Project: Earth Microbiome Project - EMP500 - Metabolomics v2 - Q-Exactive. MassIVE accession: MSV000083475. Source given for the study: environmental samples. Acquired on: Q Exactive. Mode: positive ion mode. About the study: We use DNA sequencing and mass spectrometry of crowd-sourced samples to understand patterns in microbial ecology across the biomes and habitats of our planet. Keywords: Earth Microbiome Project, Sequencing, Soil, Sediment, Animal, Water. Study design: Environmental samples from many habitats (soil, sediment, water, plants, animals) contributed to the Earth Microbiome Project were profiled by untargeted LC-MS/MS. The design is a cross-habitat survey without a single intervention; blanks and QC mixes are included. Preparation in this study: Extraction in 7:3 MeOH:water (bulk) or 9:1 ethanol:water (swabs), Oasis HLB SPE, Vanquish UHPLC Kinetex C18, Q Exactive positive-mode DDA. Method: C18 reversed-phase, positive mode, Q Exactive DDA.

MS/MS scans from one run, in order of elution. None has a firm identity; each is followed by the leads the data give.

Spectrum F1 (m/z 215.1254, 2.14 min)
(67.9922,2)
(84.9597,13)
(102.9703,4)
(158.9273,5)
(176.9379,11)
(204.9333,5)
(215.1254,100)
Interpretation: Reads as inorganic or metal-containing ion.

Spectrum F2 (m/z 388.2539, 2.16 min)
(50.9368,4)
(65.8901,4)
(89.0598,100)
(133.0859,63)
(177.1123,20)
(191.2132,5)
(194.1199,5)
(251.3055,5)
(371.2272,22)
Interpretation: Likely Octaethylene glycol, OCCOCCOCCOCCOCCOCCOCCOCCO (C16H34O9, [M+NH4]+).
Candidates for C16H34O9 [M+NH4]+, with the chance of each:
  Octaethylene glycol, OCCOCCOCCOCCOCCOCCOCCOCCO (0.89)
  not listed (0.11)
Assigned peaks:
  89.0598 = C4H9O2+ (*CCOCCO)
  133.0859 = C6H13O3+ (*CCOCCOCCO)
  177.1123 = C8H17O4+ (*CCOCCOCCOCCO)
  371.2272 = C16H35O9+ loss of NH3

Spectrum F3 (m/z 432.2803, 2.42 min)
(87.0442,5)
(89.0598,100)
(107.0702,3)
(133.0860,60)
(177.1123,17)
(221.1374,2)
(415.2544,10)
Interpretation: Likely Nonaethylene glycol, OCCOCCOCCOCCOCCOCCOCCOCCOCCO (C18H38O10, [M+NH4]+). Class: Organooxygen compounds.
Candidates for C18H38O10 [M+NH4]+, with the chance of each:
  Nonaethylene glycol, OCCOCCOCCOCCOCCOCCOCCOCCOCCO (0.88)
  not listed (0.12)
Assigned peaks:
  87.0442 = C4H7O2+
  89.0598 = C4H9O2+ (*CCOCCO)
  133.0860 = C6H13O3+ (*CCOCCOCCO)
  177.1123 = C8H17O4+ (*CCOCCOCCOCCO)
  415.2544 = C18H39O10+ loss of NH3

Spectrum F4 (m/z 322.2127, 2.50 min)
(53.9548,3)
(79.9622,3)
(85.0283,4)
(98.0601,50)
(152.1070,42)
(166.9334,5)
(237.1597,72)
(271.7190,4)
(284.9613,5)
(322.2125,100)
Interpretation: Likely formula C17H27N3O3 ([M+H]+, ion C17H28N3O3+).
Assigned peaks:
  85.0283 = C4H5O2+
  98.0601 = C5H8NO+
  152.1070 = C9H14NO+ loss of C8H14N2O2
  237.1597 = C13H21N2O2+ loss of C4H7NO
  322.2125 = C17H28N3O3+ (precursor)

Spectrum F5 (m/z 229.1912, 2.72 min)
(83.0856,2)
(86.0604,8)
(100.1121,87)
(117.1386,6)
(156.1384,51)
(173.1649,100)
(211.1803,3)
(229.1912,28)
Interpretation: Likely N-[6-(propanoylamino)hexyl]propanamide, CCC(=O)NCCCCCCNC(=O)CC (C12H24N2O2, [M+H]+). Class: Carboxylic acids and derivatives.
Candidates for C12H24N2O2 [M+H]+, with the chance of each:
  N-[6-(propanoylamino)hexyl]propanamide, CCC(=O)NCCCCCCNC(=O)CC (0.74)
  not listed (0.26)
Assigned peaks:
  86.0604 = C4H8NO+ (*CNC(=O)CC)
  100.1121 = C6H14N+ loss of C6H11NO2
  117.1386 = C6H17N2+ loss of C6H8O2
  156.1384 = C9H18NO+ (*CCCCCCNC(=O)CC)
  173.1649 = C9H21N2O+ (*NCCCCCCNC(=O)CC)
  229.1912 = C12H25N2O2+ (precursor)

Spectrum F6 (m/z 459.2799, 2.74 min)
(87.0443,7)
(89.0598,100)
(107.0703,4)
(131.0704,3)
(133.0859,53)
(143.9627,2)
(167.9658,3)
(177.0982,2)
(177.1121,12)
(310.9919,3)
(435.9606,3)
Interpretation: Likely decaethylene glycol, OCCOCCOCCOCCOCCOCCOCCOCCOCCOCCO (C20H42O11, [M+H]+). Class: Organooxygen compounds.
Candidates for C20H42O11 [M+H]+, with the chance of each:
  decaethylene glycol, OCCOCCOCCOCCOCCOCCOCCOCCOCCOCCO (0.71)
  not listed (0.29)
Assigned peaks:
  87.0443 = C4H7O2+
  89.0598 = C4H9O2+ (*CCOCCO)
  133.0859 = C6H13O3+ (*CCOCCOCCO)
  177.1121 = C8H17O4+ (*CCOCCOCCOCCO)

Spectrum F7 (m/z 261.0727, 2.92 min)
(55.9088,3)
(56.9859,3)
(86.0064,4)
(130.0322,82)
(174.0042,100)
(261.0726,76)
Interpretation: Likely formula C10H16N2O2S2 ([M+H]+, ion C10H17N2O2S2+).
Candidates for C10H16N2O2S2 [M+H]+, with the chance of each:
  C=CC(=O)NCCSSCCNC(=O)C=C (0.43)
  1,2-dimorpholin-4-ylethane-1,2-dithione, S=C(C(=S)N1CCOCC1)N1CCOCC1 (0.33)
  not listed (0.24)
Assigned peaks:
  86.0064 = C3H4NS+ loss of C7H13NO2S
  130.0322 = C5H8NOS+ loss of C5H9NOS
  174.0042 = C6H8NOS2+ loss of C4H9NO
  261.0726 = C10H17N2O2S2+ (precursor)

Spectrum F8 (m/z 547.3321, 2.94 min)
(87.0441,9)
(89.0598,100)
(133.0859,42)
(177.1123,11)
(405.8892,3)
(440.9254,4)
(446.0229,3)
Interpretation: Likely dodecaethylene glycol, OCCOCCOCCOCCOCCOCCOCCOCCOCCOCCOCCOCCO (C24H50O13, [M+H]+). Class: Organooxygen compounds.
Candidates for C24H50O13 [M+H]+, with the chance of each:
  dodecaethylene glycol, OCCOCCOCCOCCOCCOCCOCCOCCOCCOCCOCCOCCO (0.84)
  not listed (0.16)
Assigned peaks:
  87.0441 = C4H7O2+
  89.0598 = C4H9O2+ (*CCOCCO)
  133.0859 = C6H13O3+ (*CCOCCOCCO)
  177.1123 = C8H17O4+ (*CCOCCOCCOCCO)

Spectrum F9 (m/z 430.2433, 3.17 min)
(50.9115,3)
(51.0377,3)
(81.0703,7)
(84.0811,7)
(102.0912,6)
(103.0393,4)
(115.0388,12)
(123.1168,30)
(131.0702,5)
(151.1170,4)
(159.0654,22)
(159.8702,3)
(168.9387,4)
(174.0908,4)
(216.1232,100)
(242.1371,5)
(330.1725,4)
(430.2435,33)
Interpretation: Likely COC(=O)CCC(=O)OCCN1C(C)(C)CC(OC(=O)CCC(=O)OC)CC1(C)C (C21H35NO8, [M+H]+). Class: Carboxylic acids and derivatives.
Candidates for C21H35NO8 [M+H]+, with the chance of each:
  COC(=O)CCC(=O)OCCN1C(C)(C)CC(OC(=O)CCC(=O)OC)CC1(C)C (0.76)
  not listed (0.24)
Assigned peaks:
  81.0703 = C6H9+
  84.0811 = C5H10N+ tetrahydropyridinium (piperidine type)
  102.0912 = C5H12NO+
  115.0388 = C5H7O3+ (*C(=O)CCC(=O)OC)
  123.1168 = C9H15+
  131.0702 = C6H11O3+
  159.0654 = C7H11O4+ (*CCOC(=O)CCC(=O)OC)
  216.1232 = C10H18NO4+
  430.2435 = C21H36NO8+ (precursor)

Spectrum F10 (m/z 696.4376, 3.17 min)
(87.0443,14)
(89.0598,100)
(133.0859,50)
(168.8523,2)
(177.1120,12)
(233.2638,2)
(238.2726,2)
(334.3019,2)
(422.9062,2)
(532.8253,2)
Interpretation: Likely HO-PEG15-OH, OCCOCCOCCOCCOCCOCCOCCOCCOCCOCCOCCOCCOCCOCCOCCO (C30H62O16, [M+NH4]+). Class: Organooxygen compounds.
Candidates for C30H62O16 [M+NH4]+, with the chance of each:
  HO-PEG15-OH, OCCOCCOCCOCCOCCOCCOCCOCCOCCOCCOCCOCCOCCOCCOCCO (0.88)
  not listed (0.12)
Assigned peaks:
  87.0443 = C4H7O2+
  89.0598 = C4H9O2+ (*CCOCCO)
  133.0859 = C6H13O3+ (*CCOCCOCCO)
  177.1120 = C8H17O4+ (*CCOCCOCCOCCO)

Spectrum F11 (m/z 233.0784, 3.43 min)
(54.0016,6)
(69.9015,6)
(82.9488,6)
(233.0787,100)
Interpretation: Best ion formula, uncertain: C11H14NaO4+. A better scan would help confirm this.

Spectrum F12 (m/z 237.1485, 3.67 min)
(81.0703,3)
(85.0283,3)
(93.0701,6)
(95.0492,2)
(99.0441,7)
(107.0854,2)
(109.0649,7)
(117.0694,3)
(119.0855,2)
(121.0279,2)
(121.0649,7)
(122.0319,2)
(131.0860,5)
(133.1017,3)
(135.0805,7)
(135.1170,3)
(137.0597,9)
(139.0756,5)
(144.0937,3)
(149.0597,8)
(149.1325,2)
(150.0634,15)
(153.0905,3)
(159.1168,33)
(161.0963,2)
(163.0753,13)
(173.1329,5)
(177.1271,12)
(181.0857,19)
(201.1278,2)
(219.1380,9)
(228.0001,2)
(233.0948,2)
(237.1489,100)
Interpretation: Likely formula C14H20O3 ([M+H]+, ion C14H21O3+).
Assigned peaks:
  81.0703 = C6H9+ loss of C8H12O3
  85.0283 = C4H5O2+ loss of C10H16O
  93.0701 = C7H9+ loss of C7H12O3
  95.0492 = C6H7O+ loss of C8H14O2
  99.0441 = C5H7O2+ loss of C9H14O
  107.0854 = C8H11+ loss of C6H10O3
  109.0649 = C7H9O+ loss of C7H12O2
  117.0694 = C9H9+ loss of C5H12O3
  119.0855 = C9H11+ loss of C5H10O3
  121.0279 = C7H5O2+ loss of C7H16O
  121.0649 = C8H9O+ loss of C6H12O2
  131.0860 = C10H11+ loss of C4H10O3
  133.1017 = C10H13+ loss of C4H8O3
  135.0805 = C9H11O+ loss of C5H10O2
  135.1170 = C10H15+ loss of C4H6O3
  137.0597 = C8H9O2+ loss of C6H12O
  139.0756 = C8H11O2+ loss of C6H10O
  149.0597 = C9H9O2+ loss of C5H12O
  149.1325 = C11H17+ loss of C3H4O3
  153.0905 = C9H13O2+ loss of C5H8O
  159.1168 = C12H15+ loss of C2H6O3
  161.0963 = C11H13O+ loss of C3H8O2
  163.0753 = C10H11O2+ loss of C4H10O
  173.1329 = C13H17+ loss of CH2O2 + H2O
  177.1271 = C12H17O+ loss of C2H4O2
  181.0857 = C10H13O3+ loss of C4H8
  201.1278 = C14H17O+ loss of 2 H2O
  219.1380 = C14H19O2+ loss of H2O
  237.1489 = C14H21O3+ (precursor)

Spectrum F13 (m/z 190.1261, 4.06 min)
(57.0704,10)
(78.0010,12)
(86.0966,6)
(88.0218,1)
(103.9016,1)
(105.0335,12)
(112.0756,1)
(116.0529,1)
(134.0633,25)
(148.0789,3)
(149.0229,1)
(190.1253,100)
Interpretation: Likely formula C9H19NOS ([M+H]+, ion C9H20NOS+).
Assigned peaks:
  57.0704 = C4H9+ loss of C5H11NOS
  78.0010 = CH4NOS+ loss of C8H16
  86.0966 = C5H12N+ loss of C4H8OS
  116.0529 = C5H10NS+ loss of C4H10O
  134.0633 = C5H12NOS+ loss of C4H8
  148.0789 = C6H14NOS+ loss of C3H6
  190.1253 = C9H20NOS+ (precursor)

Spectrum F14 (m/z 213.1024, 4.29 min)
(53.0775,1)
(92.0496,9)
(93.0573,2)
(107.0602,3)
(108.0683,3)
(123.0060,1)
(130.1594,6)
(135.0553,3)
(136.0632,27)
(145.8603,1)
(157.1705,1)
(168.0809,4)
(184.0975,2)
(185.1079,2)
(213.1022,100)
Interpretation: Likely N-(4-anilinophenyl)formamide, O=CNc1ccc(Nc2ccccc2)cc1 (C13H12N2O, [M+H]+). Class: Benzene and substituted derivatives.
Candidates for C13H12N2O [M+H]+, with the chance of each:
  N-(4-anilinophenyl)formamide, O=CNc1ccc(Nc2ccccc2)cc1 (0.73)
  not listed (0.27)
Assigned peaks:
  92.0496 = C6H6N+ (*Nc1ccccc1)
  107.0602 = C6H7N2+ loss of C7H6O
  108.0683 = C6H8N2+•
  135.0553 = C7H7N2O+ (*Nc1ccc(NC=O)cc1)
  136.0632 = C7H8N2O+•
  168.0809 = C12H10N+ loss of CH3NO
  185.1079 = C12H13N2+ loss of CO
  213.1022 = C13H13N2O+ (precursor)

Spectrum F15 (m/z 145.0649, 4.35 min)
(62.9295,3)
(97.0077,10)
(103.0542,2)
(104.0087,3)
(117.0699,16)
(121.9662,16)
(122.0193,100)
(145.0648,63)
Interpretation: Best ion formula, uncertain: C10H9O+. This ion alone may not settle the call. Some main peaks are unassigned, so the spectrum may be mixed.

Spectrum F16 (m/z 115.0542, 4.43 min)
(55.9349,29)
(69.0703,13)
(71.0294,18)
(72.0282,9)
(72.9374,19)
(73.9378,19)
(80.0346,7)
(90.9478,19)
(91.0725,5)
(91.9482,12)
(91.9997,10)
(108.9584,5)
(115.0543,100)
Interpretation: Reads as inorganic or metal-containing ion. A better scan would help confirm this.
